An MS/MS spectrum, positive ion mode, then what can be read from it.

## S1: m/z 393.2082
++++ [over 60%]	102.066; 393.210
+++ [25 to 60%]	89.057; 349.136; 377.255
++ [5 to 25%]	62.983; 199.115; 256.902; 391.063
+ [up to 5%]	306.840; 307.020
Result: Tentative composition C16H34NaO9+. Another ion of the same compound would help confirm this. Observed at 228 s.

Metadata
Organism: Tolypocladium inflatum
Acquired on: 6545 Q-TOF LC/MS
Preparation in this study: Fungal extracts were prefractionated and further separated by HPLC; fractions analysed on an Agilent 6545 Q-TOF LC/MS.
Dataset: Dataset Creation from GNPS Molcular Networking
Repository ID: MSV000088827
